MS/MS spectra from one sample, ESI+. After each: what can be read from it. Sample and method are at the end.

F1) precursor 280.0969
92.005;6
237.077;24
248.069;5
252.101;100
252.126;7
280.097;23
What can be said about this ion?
Neutral losses: CO to 252.101. Likely formula C17H13NO3 ([M+H]+, ion C17H14NO3+). Retention 95 s.

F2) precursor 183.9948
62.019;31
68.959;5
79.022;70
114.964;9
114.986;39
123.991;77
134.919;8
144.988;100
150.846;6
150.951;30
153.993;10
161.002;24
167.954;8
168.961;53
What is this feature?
Likely inorganic or metal-containing ion. Retention 123 s.

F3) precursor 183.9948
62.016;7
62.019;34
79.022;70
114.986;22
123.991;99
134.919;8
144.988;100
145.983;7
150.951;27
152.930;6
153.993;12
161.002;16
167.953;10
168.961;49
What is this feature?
Likely inorganic or metal-containing ion. Retention 114 s.

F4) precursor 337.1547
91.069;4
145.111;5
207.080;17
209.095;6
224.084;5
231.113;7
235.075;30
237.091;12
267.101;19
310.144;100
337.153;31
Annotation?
Neutral losses: HCN to 310.144. Likely formula C20H20N2O3 ([M+H]+, ion C20H21N2O3+). Retention 142 s.

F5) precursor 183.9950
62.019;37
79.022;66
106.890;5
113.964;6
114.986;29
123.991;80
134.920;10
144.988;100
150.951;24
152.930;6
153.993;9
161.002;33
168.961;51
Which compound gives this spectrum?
Likely inorganic or metal-containing ion. Retention 120 s.

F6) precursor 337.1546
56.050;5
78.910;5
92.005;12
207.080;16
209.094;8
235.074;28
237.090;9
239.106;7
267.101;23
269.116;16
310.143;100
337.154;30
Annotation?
Neutral losses: HCN to 310.143. Likely formula C20H20N2O3 ([M+H]+, ion C20H21N2O3+). Retention 153 s.

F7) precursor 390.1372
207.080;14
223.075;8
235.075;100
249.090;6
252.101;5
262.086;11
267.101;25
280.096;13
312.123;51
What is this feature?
Tentative formulas, best first: C20H24NO5S+ (score 0.52, explains 92%). Top candidate: [M+H]+ of C20H23NO5S. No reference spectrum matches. Retention 106 s.

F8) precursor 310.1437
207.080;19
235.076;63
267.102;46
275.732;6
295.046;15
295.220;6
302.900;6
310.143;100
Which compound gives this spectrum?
Tentative composition C19H20NO3+. Retention 151 s.

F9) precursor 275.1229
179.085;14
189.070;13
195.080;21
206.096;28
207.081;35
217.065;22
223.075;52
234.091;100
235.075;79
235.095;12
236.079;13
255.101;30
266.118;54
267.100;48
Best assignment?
Likely calcium adduct ion: CaC11H25NO2S+. Retention 109 s.

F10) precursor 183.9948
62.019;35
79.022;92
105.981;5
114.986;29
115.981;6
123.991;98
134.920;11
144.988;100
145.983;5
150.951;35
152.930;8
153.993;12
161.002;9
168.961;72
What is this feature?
Likely inorganic or metal-containing ion. Retention 104 s.

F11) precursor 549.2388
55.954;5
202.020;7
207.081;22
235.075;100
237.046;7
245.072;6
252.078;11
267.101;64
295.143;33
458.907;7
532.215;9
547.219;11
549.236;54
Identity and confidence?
Tentative formulas, best first: C34H33N2O5+ (score 0.34, explains 85%); C26H37N4O7S+ (score 0.29, explains 90%). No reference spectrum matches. Retention 118 s.

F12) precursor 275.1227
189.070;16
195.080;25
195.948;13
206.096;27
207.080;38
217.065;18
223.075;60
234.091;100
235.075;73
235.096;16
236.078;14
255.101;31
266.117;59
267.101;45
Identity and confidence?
Likely calcium adduct ion: CaC11H25NO2S+. Retention 112 s.

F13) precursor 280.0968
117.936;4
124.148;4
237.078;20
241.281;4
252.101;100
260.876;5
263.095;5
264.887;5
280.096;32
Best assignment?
Neutral losses: CO to 252.101. Likely formula C17H13NO3 ([M+H]+, ion C17H14NO3+). Retention 97 s.

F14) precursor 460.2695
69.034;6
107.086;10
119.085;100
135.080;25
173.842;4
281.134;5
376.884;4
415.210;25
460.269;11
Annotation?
Neutral losses: C2H7N to 415.210. Fragments with one fitting formula: 107.086 C8H11+. Formula: undetermined. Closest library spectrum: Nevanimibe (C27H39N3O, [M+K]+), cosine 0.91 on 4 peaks; too weak to name it. Retention 232 s.

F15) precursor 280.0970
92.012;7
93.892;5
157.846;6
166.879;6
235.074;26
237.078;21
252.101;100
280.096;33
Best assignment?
Neutral losses: CO to 252.101, CH3NO to 235.074. Likely formula C17H13NO3 ([M+H]+, ion C17H14NO3+). A better scan would help confirm this. Retention 105 s.

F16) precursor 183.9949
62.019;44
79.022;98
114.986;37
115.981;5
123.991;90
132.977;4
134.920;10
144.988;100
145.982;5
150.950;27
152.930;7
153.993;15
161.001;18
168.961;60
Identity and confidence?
Likely inorganic or metal-containing ion. Retention 107 s.

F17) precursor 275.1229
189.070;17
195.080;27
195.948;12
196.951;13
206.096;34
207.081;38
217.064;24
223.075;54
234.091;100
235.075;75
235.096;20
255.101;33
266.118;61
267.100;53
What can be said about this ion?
Likely calcium adduct ion: CaC11H25NO2S+. Retention 119 s.

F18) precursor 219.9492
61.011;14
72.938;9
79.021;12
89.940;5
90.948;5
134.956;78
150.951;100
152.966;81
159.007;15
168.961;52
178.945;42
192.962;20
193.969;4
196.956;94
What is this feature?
Likely inorganic or metal-containing ion. Retention 95 s.

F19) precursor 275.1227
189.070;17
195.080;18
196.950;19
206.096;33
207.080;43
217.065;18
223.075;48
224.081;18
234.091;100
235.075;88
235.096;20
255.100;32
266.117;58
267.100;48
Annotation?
Likely calcium adduct ion: CaC11H25NO2S+. Retention 122 s.

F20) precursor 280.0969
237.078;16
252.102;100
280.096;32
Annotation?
Neutral losses: CO to 252.102. Likely formula C17H13NO3 ([M+H]+, ion C17H14NO3+). Retention 100 s.

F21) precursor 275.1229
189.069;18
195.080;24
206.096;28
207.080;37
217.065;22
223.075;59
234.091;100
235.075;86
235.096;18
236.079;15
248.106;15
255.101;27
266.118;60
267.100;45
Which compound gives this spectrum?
Likely calcium adduct ion: CaC11H25NO2S+. Retention 117 s.

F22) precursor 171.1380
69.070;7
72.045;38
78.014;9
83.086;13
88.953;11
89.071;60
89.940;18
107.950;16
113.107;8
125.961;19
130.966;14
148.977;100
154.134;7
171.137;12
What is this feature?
Fragments with one fitting formula: 113.107 C6H13N2+, 83.086 C6H11+, 69.070 C5H9+. Formula: undetermined. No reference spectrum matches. Retention 199 s.

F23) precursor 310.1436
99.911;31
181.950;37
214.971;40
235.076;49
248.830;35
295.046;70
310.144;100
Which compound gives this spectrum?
Tentative composition C19H20NO3+. A better scan would help confirm this. Retention 153 s.

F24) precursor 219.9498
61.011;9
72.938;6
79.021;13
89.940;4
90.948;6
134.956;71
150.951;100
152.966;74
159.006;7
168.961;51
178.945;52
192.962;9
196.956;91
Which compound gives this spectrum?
Likely inorganic or metal-containing ion. Retention 178 s.

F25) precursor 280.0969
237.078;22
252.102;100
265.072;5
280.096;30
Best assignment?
Neutral losses: CO to 252.102. Likely formula C17H13NO3 ([M+H]+, ion C17H14NO3+). Retention 90 s.

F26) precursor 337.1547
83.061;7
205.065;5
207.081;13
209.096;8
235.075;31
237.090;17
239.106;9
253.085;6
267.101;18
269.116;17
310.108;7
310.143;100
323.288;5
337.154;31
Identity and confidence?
Neutral losses: HCN to 310.143. Likely formula C20H20N2O3 ([M+H]+, ion C20H21N2O3+). Retention 148 s.

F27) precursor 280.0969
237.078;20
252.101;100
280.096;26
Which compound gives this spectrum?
Neutral losses: CO to 252.101. Likely formula C17H13NO3 ([M+H]+, ion C17H14NO3+). Retention 92 s.
Structure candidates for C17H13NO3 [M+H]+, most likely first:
- 6-methoxy-2-phenoxyquinoline-4-carbaldehyde, COc1ccc2nc(Oc3ccccc3)cc(C=O)c2c1 (0.11)
- none of these (0.89)

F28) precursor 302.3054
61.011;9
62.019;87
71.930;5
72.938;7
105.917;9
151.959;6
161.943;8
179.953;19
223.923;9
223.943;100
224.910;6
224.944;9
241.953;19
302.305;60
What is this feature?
The ion is C18H40NO2+. Some main peaks are unassigned, so the spectrum may be mixed. Retention 237 s.

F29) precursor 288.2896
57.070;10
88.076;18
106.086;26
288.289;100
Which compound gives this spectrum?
The ion is C17H38NO2+. Retention 212 s.
Structure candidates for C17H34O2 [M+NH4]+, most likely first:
- Methyl hexadecanoate, CCCCCCCCCCCCCCCC(=O)OC (0.30)
- FA 17:0, CCCCCCCCCCCCCCCCC(=O)O (0.11)
- none of these (0.59)

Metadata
Mass spectrometer: LTQ Orbitrap
Preparation in this study: Pure compounds analysed on an LTQ Orbitrap in positive ionisation mode.
Study design: A library of pure natural compounds isolated from plants by a company, run as standards for MS/MS spectral reference. No biological comparison is designed.
Method: LTQ Orbitrap, positive mode
Run type: standard
Material: pure plant-derived natural compound
Dataset: MSMS-Chooser-[PF021361-STds]
Accession: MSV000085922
